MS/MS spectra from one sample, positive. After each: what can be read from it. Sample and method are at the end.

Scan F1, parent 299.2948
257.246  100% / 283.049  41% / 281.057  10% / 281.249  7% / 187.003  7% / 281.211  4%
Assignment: [M+H]+ of C19H38O2; a weak lead is Isopropyl palmitate, CCCCCCCCCCCCCCCC(=O)OC(C)C or something close to it. Estimated probability 0.55. RT 27.1 min.
Possible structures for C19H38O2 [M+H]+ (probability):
- Isopropyl palmitate, CCCCCCCCCCCCCCCC(=O)OC(C)C: 0.55
- Propyl palmitate, CCCCCCCCCCCCCCCC(=O)OCCC: 0.12
- FA 19:0, CCCCCCCCCCCCCCCCCCC(=O)O: 0.05
- none of these: 0.28

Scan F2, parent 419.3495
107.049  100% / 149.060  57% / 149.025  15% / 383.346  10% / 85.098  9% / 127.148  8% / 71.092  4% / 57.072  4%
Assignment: Ion C27H47O3+, likely [M+H]+ of C27H46O3; structure open. Estimated probability 0.96. RT 28.4 min.
Possible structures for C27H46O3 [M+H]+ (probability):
- octadecyl 3-(4-hydroxyphenyl)propanoate, CCCCCCCCCCCCCCCCCCOC(=O)CCc1ccc(O)cc1: 0.29
- none of these: 0.71

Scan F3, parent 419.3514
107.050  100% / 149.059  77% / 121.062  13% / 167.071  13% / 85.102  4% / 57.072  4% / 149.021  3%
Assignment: Ion C27H47O3+, likely [M+H]+ of C27H46O3; structure open. Class: Fatty Acyls. Estimated probability 0.96. RT 29.4 min.
Possible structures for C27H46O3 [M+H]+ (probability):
- octadecyl 3-(4-hydroxyphenyl)propanoate, CCCCCCCCCCCCCCCCCCOC(=O)CCc1ccc(O)cc1: 0.29
- none of these: 0.71

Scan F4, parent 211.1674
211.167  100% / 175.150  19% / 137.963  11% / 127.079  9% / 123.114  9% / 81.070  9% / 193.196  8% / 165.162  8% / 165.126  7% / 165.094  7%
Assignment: Neutral losses: CH2O2 to 165.162, C2H6O to 165.126. RT 26.1 min.

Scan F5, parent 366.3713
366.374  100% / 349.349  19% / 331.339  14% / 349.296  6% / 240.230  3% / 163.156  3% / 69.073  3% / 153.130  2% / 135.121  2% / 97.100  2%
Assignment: Ion C24H48NO+, likely [M+H]+ of C24H47NO; structure open. Estimated probability 0.72. RT 26.6 min.

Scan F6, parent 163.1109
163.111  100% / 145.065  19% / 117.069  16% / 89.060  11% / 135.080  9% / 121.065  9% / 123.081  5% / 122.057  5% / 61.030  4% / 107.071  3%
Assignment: Neutral losses: C2H4 to 135.080, C3H6 to 121.065, C2H6O to 117.069. RT 26.2 min.

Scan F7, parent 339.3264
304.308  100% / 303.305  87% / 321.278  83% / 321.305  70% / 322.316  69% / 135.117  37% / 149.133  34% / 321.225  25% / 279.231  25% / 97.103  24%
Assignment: The ion is C22H43O2+. A better scan would help confirm this. RT 26.5 min.

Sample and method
Acquired on: TripleTOF 5600
Study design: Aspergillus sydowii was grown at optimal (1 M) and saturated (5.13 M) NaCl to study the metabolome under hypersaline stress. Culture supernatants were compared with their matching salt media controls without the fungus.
Sample: method: TripleTOF 5600+ positive, Phenyl-Hexyl nanoLC; run type: pooled QC
Data set: Untargeted Metabolomics of cell-free extracts from Aspergillus sydowii grown under low- and high-salt conditions
